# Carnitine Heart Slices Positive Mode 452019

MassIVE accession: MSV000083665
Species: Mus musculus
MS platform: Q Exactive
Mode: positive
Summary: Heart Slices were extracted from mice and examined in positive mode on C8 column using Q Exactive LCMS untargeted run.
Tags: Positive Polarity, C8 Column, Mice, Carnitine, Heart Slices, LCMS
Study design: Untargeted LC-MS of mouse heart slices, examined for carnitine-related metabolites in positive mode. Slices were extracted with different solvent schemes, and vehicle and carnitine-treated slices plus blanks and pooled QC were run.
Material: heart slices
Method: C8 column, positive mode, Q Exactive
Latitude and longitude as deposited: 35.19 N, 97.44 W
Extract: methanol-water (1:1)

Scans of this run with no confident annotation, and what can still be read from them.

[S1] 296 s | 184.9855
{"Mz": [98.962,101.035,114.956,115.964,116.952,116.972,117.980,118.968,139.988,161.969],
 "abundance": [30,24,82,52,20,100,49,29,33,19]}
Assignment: Reads as inorganic or metal-containing ion.

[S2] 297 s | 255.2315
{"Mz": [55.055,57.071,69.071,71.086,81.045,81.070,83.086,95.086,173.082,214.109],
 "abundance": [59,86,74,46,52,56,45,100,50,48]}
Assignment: Ion C16H31O2+, likely [M+H]+ of C16H30O2; structure open.
Peak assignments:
m/z 95.086 C7H11+
m/z 83.086 C6H11+
m/z 81.070 C6H9+
m/z 71.086 C5H11+
m/z 69.071 C5H9+
m/z 57.071 C4H9+
m/z 55.055 C4H7+

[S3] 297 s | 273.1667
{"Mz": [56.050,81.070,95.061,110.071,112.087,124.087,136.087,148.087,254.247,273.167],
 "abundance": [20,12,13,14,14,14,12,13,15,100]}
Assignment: Fragments with one fitting formula: 136.087 C7H10N3+, 124.087 C6H10N3+, 110.071 C5H8N3+, 81.070 C6H9+, 56.050 C3H6N+. Possible markers: 110.071 (histidine immonium).

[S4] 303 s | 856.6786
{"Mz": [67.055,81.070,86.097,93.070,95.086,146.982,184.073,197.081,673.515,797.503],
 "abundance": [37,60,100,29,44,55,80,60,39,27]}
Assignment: Fragments with one fitting formula: 95.086 C7H11+, 93.070 C7H9+, 86.097 C5H12N+, 81.070 C6H9+, 67.055 C5H7+.

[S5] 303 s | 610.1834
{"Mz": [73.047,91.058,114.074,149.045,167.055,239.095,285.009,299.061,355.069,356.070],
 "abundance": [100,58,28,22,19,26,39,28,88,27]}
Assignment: Reads as siloxane background ion.

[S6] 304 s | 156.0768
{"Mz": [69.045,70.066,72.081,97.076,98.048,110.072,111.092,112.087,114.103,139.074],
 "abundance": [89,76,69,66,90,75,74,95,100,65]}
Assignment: Ion formula C6H10N3O2+; adduct and structure open.
Peak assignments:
m/z 139.074 C6H9N3O+•
m/z 112.087 C5H10N3+ loss of CO2
m/z 110.072 C5H8N3+ loss of CH2O2
m/z 97.076 C5H9N2+ loss of CHNO2
m/z 72.081 C4H10N+ loss of C2N2O2
m/z 70.066 C4H8N+ loss of C2H2N2O2
m/z 69.045 C3H5N2+ loss of C3H5NO2

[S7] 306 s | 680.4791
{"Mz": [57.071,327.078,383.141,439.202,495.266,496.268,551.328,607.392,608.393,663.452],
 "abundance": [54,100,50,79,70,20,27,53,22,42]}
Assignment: [M+NH4]+ of C42H63O4P, probably Tris(2,4-di-tert-butylphenyl)phosphate, CC(C)(C)c1ccc(OP(=O)(Oc2ccc(C(C)(C)C)cc2C(C)(C)C)Oc2ccc(C(C)(C)C)cc2C(C)(C)C)c(C(C)(C)C)c1. Likely class: Organic phosphoric acids and derivatives.
Peak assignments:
m/z 607.392 C38H56O4P+ loss of C4H11N
m/z 551.328 C34H48O4P+
m/z 495.266 C30H40O4P+
m/z 439.202 C26H32O4P+
m/z 383.141 C22H24O4P+
m/z 327.078 C18H16O4P+
m/z 57.071 C4H9+ (piece *C(C)(C)C)
Chance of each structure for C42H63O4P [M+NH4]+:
Tris(2,4-di-tert-butylphenyl)phosphate, CC(C)(C)c1ccc(OP(=O)(Oc2ccc(C(C)(C)C)cc2C(C)(C)C)Oc2ccc(C(C)(C)C)cc2C(C)(C)C)c(C(C)(C)C)c1 0.72
something else 0.28

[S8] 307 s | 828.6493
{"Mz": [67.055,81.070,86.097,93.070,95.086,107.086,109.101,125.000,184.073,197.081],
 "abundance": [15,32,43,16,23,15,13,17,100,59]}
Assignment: Ion C47H91NO8P+, likely [M+H]+ of C47H90NO8P; structure open. Likely class: Glycerophospholipids. A better scan would help confirm this.
Peak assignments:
m/z 197.081 C10H13O4+
m/z 184.073 C5H15NO4P+
m/z 125.000 C2H6O4P+
m/z 109.101 C8H13+
m/z 107.086 C8H11+
m/z 95.086 C7H11+
m/z 93.070 C7H9+
m/z 86.097 C5H12N+
m/z 81.070 C6H9+
m/z 67.055 C5H7+

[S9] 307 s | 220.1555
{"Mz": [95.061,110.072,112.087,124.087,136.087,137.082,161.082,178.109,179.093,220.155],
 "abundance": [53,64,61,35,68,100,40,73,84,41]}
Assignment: Tentative composition C11H18N5+.
Peak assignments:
m/z 220.155 C11H18N5+ precursor
m/z 178.109 C8H12N5+ loss of C3H6
m/z 161.082 C8H9N4+ loss of C3H9N
m/z 137.082 C6H9N4+ loss of C5H9N
m/z 136.087 C7H10N3+ loss of C4H8N2
m/z 124.087 C6H10N3+ loss of C5H8N2
m/z 112.087 C5H10N3+
m/z 110.072 C5H8N3+
m/z 95.061 C5H7N2+

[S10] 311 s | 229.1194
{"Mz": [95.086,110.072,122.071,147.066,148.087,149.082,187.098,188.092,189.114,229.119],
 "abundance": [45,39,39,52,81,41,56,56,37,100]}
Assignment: Tentative composition C13H18NaO2+. This ion alone may not settle the call.

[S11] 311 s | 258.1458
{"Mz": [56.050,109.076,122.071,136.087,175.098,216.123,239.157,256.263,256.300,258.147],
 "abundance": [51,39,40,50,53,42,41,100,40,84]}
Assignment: Tentative composition C12H16N7+. This ion alone may not settle the call.
Peak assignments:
m/z 258.147 C12H16N7+ precursor
m/z 175.098 C9H11N4+ loss of C3H5N3
m/z 136.087 C7H10N3+
m/z 122.071 C6H8N3+
m/z 109.076 C6H9N2+
m/z 56.050 C3H6N+

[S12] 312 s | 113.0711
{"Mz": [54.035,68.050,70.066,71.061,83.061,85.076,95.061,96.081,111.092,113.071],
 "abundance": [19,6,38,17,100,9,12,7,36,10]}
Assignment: Ion C5H9N2O+, likely [M+H]+ of C5H8N2O; structure open.
Peak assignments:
m/z 113.071 C5H9N2O+ precursor
m/z 95.061 C5H7N2+ loss of H2O
m/z 85.076 C4H9N2+ loss of CO
m/z 83.061 C4H7N2+ loss of CH2O
m/z 71.061 C3H7N2+ loss of C2H2O
m/z 70.066 C4H8N+ loss of HNCO
m/z 68.050 C4H6N+ loss of CH3NO
m/z 54.035 C3H4N+ loss of C2H5NO
Chance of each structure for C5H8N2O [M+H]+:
2H-pyrimidin-1-ylmethanol, OCN1C=CC=NC1 0.05
3-(2-oxoethylamino)propanenitrile, N#CCCNCC=O 0.05
something else 0.90

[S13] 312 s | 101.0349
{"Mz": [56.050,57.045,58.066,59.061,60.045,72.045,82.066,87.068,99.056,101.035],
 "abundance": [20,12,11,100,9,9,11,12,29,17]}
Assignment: Ion C3H5N2O2+, likely [M+H]+ of C3H4N2O2; structure open. Much of the strong signal is not assigned to this ion.

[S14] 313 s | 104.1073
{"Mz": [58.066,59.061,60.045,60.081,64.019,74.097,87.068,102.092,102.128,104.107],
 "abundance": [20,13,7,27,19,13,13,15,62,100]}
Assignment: Tentative composition C5H14NO+.

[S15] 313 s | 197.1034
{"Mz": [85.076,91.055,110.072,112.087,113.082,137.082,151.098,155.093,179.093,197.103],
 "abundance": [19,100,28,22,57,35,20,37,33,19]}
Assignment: Ion C8H13N4O2+, likely [M+H]+ of C8H12N4O2; structure open. A better scan would help confirm this.
Peak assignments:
m/z 197.103 C8H13N4O2+ precursor
m/z 179.093 C8H11N4O+ loss of H2O
m/z 155.093 C6H11N4O+ loss of C2H2O
m/z 151.098 C7H11N4+ loss of CH2O2
m/z 137.082 C6H9N4+ loss of C2H4O2
m/z 113.082 C4H9N4+ loss of C4H4O2
m/z 112.087 C5H10N3+ loss of C3H3NO2
m/z 110.072 C5H8N3+ loss of C3H5NO2
m/z 85.076 C4H9N2+

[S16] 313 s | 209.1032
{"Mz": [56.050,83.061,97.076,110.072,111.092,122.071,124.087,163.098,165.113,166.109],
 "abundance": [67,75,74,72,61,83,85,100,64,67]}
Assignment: Tentative composition C9H13N4O2+.
Peak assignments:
m/z 165.113 C8H13N4+ loss of CO2
m/z 163.098 C8H11N4+ loss of CH2O2
m/z 124.087 C6H10N3+ loss of C3H3NO2
m/z 122.071 C6H8N3+ loss of C3H5NO2
m/z 111.092 C6H11N2+ loss of C3H2N2O2
m/z 110.072 C5H8N3+ loss of C4H5NO2
m/z 97.076 C5H9N2+
m/z 83.061 C4H7N2+
m/z 56.050 C3H6N+

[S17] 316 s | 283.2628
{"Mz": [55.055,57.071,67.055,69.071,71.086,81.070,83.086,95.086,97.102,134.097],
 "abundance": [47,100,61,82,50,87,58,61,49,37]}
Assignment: Ion C18H35O2+, likely [M+H]+ of C18H34O2; structure open. Likely class: Fatty Acyls.
Peak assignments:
m/z 97.102 C7H13+
m/z 95.086 C7H11+
m/z 83.086 C6H11+
m/z 81.070 C6H9+
m/z 71.086 C5H11+
m/z 69.071 C5H9+
m/z 67.055 C5H7+
m/z 57.071 C4H9+
m/z 55.055 C4H7+

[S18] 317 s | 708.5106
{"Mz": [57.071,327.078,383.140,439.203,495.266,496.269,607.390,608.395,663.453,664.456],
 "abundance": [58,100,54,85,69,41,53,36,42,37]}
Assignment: Fragments with one fitting formula: 57.071 C4H9+.

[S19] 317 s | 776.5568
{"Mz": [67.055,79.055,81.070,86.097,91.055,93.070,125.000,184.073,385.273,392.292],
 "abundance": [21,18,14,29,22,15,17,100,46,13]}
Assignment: Tentative composition C45H79NO7P+. Likely class: Glycerophospholipids.
Peak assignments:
m/z 392.292 C20H43NO4P+
m/z 184.073 C5H15NO4P+
m/z 125.000 C2H6O4P+
m/z 93.070 C7H9+
m/z 91.055 C7H7+
m/z 86.097 C5H12N+
m/z 81.070 C6H9+
m/z 79.055 C6H7+
m/z 67.055 C5H7+

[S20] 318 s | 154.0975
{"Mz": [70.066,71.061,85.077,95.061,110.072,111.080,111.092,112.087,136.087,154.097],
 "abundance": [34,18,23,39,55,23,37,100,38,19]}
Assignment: [M+H]+ of C7H11N3O; best candidate, uncertain: N-Acetylhistamine, CC(=O)NCCc1c[nH]cn1.
Peak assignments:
m/z 154.097 C7H12N3O+ precursor
m/z 136.087 C7H10N3+ loss of H2O
m/z 112.087 C5H10N3+ loss of C2H2O
m/z 111.092 C6H11N2+ loss of HNCO
m/z 110.072 C5H8N3+ loss of C2H4O
m/z 95.061 C5H7N2+ loss of C2H5NO
m/z 85.077 C4H9N2+ loss of C3H3NO
m/z 71.061 C3H7N2+ loss of C4H5NO
m/z 70.066 C4H8N+ loss of C3H4N2O
Chance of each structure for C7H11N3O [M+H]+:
N-Acetylhistamine, CC(=O)NCCc1c[nH]cn1 0.59
something else 0.41

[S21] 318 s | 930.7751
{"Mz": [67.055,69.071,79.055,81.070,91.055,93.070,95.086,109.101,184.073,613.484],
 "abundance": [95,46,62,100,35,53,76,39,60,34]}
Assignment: Fragments with one fitting formula: 109.101 C8H13+, 95.086 C7H11+, 93.070 C7H9+, 91.055 C7H7+, 81.070 C6H9+, 79.055 C6H7+, 69.071 C5H9+, 67.055 C5H7+. Possible markers: 91.055 (benzyl or tropylium).

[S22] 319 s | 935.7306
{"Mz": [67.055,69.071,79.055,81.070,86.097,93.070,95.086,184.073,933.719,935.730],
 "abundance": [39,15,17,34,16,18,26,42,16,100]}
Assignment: Fragments with one fitting formula: 95.086 C7H11+, 93.070 C7H9+, 86.097 C5H12N+, 81.070 C6H9+, 79.055 C6H7+, 69.071 C5H9+, 67.055 C5H7+.

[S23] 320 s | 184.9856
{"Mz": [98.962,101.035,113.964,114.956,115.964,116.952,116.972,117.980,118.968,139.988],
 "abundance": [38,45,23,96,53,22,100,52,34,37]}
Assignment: Reads as inorganic or metal-containing ion.

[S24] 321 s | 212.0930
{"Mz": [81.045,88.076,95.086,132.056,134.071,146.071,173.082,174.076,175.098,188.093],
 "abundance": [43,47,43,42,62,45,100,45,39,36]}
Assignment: Fragments with one fitting formula: 134.071 C7H8N3+, 132.056 C7H6N3+, 95.086 C7H11+, 88.076 C4H10NO+, 81.045 C4H5N2+.

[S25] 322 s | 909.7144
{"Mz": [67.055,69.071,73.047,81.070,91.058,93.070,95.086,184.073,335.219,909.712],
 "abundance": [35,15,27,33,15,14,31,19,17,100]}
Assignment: Fragments with one fitting formula: 95.086 C7H11+, 93.070 C7H9+, 81.070 C6H9+, 69.071 C5H9+, 67.055 C5H7+.

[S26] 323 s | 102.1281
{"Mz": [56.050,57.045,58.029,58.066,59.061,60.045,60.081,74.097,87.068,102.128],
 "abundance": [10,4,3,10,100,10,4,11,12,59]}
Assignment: Ion formula C6H16N+; adduct and structure open.

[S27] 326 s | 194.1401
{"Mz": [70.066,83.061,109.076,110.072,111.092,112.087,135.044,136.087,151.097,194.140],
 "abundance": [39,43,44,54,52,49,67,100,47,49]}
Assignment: Tentative composition C9H16N5+.
Peak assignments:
m/z 194.140 C9H16N5+ precursor
m/z 151.097 C7H11N4+ loss of C2H5N
m/z 136.087 C7H10N3+ loss of C2H6N2
m/z 112.087 C5H10N3+ loss of C4H6N2
m/z 111.092 C6H11N2+ loss of C3H5N3
m/z 110.072 C5H8N3+ loss of C4H8N2
m/z 109.076 C6H9N2+ loss of C3H7N3
m/z 83.061 C4H7N2+
m/z 70.066 C4H8N+

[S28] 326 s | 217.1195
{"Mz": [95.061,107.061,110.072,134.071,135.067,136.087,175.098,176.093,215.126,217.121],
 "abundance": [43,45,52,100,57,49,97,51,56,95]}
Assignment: Tentative composition C10H13N6+.
Peak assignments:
m/z 217.121 C10H13N6+ precursor
m/z 176.093 C8H10N5+ loss of C2H3N
m/z 175.098 C9H11N4+ loss of CH2N2
m/z 136.087 C7H10N3+ loss of C3H3N3
m/z 135.067 C6H7N4+ loss of C4H6N2
m/z 134.071 C7H8N3+ loss of C3H5N3
m/z 110.072 C5H8N3+
m/z 107.061 C6H7N2+
m/z 95.061 C5H7N2+

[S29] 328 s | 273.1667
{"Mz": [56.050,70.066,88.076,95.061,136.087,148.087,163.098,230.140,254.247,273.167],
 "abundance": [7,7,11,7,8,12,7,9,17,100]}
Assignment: Fragments with one fitting formula: 148.087 C8H10N3+, 136.087 C7H10N3+, 70.066 C4H8N+, 56.050 C3H6N+. Possible markers: 70.066 (proline immonium).

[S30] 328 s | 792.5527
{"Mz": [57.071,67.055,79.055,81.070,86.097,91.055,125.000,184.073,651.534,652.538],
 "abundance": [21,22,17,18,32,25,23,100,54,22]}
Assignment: Tentative composition C45H79NO8P+. Likely class: Glycerophospholipids.
Peak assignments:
m/z 184.073 C5H15NO4P+
m/z 125.000 C2H6O4P+
m/z 91.055 C7H7+
m/z 86.097 C5H12N+
m/z 81.070 C6H9+
m/z 79.055 C6H7+
m/z 67.055 C5H7+
m/z 57.071 C4H9+

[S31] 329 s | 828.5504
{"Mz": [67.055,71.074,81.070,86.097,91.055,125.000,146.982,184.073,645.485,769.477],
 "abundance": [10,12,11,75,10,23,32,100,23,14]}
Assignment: Tentative composition C46H80NNaO8P+. Likely class: Glycerophospholipids.
Peak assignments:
m/z 769.477 C43H71NaO8P+ loss of C3H9N
m/z 146.982 C2H5NaO4P+
m/z 91.055 C7H7+
m/z 86.097 C5H12N+
m/z 81.070 C6H9+
m/z 67.055 C5H7+

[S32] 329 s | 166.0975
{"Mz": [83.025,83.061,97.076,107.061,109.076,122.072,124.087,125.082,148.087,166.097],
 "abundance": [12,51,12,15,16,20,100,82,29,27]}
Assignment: Ion C8H12N3O+, likely [M+H]+ of C8H11N3O; structure open.
Peak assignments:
m/z 166.097 C8H12N3O+ precursor
m/z 148.087 C8H10N3+ loss of H2O
m/z 124.087 C6H10N3+ loss of C2H2O
m/z 122.072 C6H8N3+ loss of C2H4O
m/z 109.076 C6H9N2+ loss of C2H3NO
m/z 107.061 C6H7N2+ loss of C2H5NO
m/z 97.076 C5H9N2+ loss of C3H3NO
m/z 83.061 C4H7N2+ loss of C4H5NO
m/z 83.025 C3H3N2O+ loss of C5H9N
Chance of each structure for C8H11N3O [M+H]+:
N-(2,5-dimethylpyrimidin-4-yl)acetamide, CC(=O)Nc1nc(C)ncc1C (in silico) 0.09
CC(=O)Nc1cnc(C)nc1C (in silico) 0.04
CC(=O)Nc1nc(C)cnc1C (in silico) 0.04
something else 0.83

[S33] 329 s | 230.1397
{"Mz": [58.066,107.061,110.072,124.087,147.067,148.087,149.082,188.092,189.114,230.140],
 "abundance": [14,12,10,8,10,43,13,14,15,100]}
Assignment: Tentative composition C12H16N5+. A better scan would help confirm this.
Peak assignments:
m/z 230.140 C12H16N5+ precursor
m/z 189.114 C10H13N4+ loss of C2H3N
m/z 149.082 C7H9N4+ loss of C5H7N
m/z 148.087 C8H10N3+ loss of C4H6N2
m/z 147.067 C7H7N4+ loss of C5H9N
m/z 124.087 C6H10N3+
m/z 110.072 C5H8N3+
m/z 107.061 C6H7N2+
m/z 58.066 C3H8N+

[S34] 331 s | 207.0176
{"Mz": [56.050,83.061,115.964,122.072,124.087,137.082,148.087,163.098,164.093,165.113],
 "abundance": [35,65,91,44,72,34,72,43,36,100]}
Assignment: Reads as inorganic or metal-containing ion. A better scan would help confirm this.
